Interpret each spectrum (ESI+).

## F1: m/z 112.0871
ABUNDANT, above 40% of base peak | 95.0604 [C5H7N2+ (NH3 lost)] 112.0869 [C5H10N3+ (precursor)]
LESS ABUNDANT, 10-40% | 70.0652 [C4H8N+ (CH2N2 lost)] 83.0603 [C4H7N2+ (CH3N lost)]
LOW ABUNDANCE, below 10% | 84.0808 68.0497 96.0636
Likely Histamine, NCCc1c[nH]cn1 (C5H9N3, [M+H]+). Estimated probability 0.80. Retention time: 0.6 min.
Candidates for C5H9N3 [M+H]+, with the chance of each: 0.80 Histamine, NCCc1c[nH]cn1; 0.20 something else

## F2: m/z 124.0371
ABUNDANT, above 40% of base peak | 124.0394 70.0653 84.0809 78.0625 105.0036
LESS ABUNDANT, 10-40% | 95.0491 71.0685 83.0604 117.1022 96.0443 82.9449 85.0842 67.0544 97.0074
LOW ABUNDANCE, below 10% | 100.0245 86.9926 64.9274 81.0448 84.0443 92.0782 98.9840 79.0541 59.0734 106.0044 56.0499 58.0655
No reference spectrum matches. No confident formula. By mass alone: 84.0443 C4H6NO+, 56.0499 C3H6N+. Retention time: 0.6 min.

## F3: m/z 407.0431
ABUNDANT, above 40% of base peak | 215.0162 [C6H8NaO7+]
LESS ABUNDANT, 10-40% | 213.0610 [C6H13O8+] 239.0401 [C7H11O9+] 195.0504 [C6H11O7+] 185.0662 [C5H13O7+] 145.0350
LOW ABUNDANCE, below 10% | 189.0241 [C3H9O9+] 257.0518 229.0550 [C6H13O9+] 211.0447 [C6H11O8+] 215.0383 187.0451 [C4H11O8+] 201.0604 [C5H13O8+] 119.0190 283.0304 255.0351 231.0717 171.0500 207.0344 303.0201
Likely Citric acid, O=C(O)CC(O)(CC(=O)O)C(=O)O (C6H8O7, [2M+Na]+). Class: Carboxylic acids and derivatives. Another ion of the same compound would help confirm this. Estimated probability 0.81. Retention time: 0.8 min.

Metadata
Study organism: Mammalia
Instrument: Q Exactive
Sample: material: in vitro digested food; method: LC-MS/MS, Q Exactive, DDA; extract: 50% methanol
Study: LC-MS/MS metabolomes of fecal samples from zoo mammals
Tags: Feces
Repository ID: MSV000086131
